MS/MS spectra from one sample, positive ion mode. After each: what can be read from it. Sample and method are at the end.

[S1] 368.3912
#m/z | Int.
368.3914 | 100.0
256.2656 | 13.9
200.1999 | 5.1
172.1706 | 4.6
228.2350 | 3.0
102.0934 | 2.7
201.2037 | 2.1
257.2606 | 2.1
The ion is C24H50NO+. Observed at 10.3 min.

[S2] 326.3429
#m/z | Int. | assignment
326.3427 | 100.0 | C21H44NO+ (precursor)
284.2958 | 25.5 | C18H38NO+
285.2986 | 9.6 | 
324.3272 | 7.9 | 
74.0596 | 4.6 | C3H8NO+
251.9080 | 3.0 | 
Likely formula C21H43NO ([M+H]+, ion C21H44NO+). (p = 0.90). Observed at 9.8 min.

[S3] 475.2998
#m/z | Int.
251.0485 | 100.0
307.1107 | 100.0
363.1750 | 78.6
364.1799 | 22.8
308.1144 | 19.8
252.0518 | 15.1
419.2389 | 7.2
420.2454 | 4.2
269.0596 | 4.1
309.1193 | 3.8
Likely formula C28H43O4P ([M+H]+, ion C28H44O4P+). Observed at 10.5 min.

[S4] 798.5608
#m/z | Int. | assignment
184.0735 | 100.0 | 
196.0728 | 23.0 | 
780.5530 | 10.1 | C44H79NO8P+
195.0025 | 8.6 | C5H8O6P+
781.5558 | 5.9 | 
185.0754 | 4.5 | 
782.5573 | 3.4 | 
Likely the lipid PC 36:4;O (C44H80NO9P, [M+H]+). This scan alone may not settle the call. (p = 0.78). Observed at 9.3 min.

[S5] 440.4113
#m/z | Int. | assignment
324.3269 | 100.0 | C21H42NO+
406.4073 | 33.9 | 
352.3223 | 29.4 | C22H42NO2+
325.3307 | 25.0 | 
407.4103 | 16.2 | 
139.1115 | 15.1 | C9H15O+
350.3425 | 13.1 | C23H44NO+
353.3263 | 7.6 | 
322.3105 | 6.9 | C21H40NO+
440.4121 | 6.0 | C27H54NO3+ (precursor)
351.3462 | 3.8 | 
154.1243 | 3.6 | 
296.2937 | 3.5 | 
348.3261 | 3.2 | 
394.4045 | 3.2 | 
Likely formula C27H53NO3 ([M+H]+, ion C27H54NO3+). (p = 0.82). Observed at 10.0 min.

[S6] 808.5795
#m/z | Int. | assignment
184.0733 | 100.0 | 
808.5778 | 33.1 | C44H84NNaO8P+ (precursor)
146.9799 | 27.3 | C2H5NaO4P+
625.5162 | 21.4 | 
749.5059 | 19.7 | C41H75NaO8P+
750.5107 | 10.6 | 
626.5195 | 9.6 | 
185.0740 | 8.9 | 
603.5346 | 7.5 | 
502.3297 | 5.6 | 
806.0717 | 4.0 | 
604.5250 | 3.9 | 
506.3618 | 3.2 | 
806.5664 | 3.0 | 
Tentative composition C44H84NNaO8P+. Another ion of the same compound would help confirm this. (p = 0.85). Observed at 8.0 min.

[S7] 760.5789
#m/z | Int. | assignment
184.0714 | 100.0 | C5H15NO4P+
760.5834 | 11.3 | C42H83NO8P+ (precursor)
185.0741 | 10.8 | 
575.5012 | 4.1 | C37H67O4+
Likely formula C42H82NO8P ([M+H]+, ion C42H83NO8P+). (p = 0.81). Observed at 7.4 min.

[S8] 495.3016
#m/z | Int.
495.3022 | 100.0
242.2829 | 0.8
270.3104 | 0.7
Tentative composition C33H39N2O2+. This scan alone may not settle the call. Observed at 9.8 min.

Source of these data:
Source given for the study: food metagenome
Instrument: maXis
This injection: material: walnut
Dataset: GFOP - subsets - Qemistree
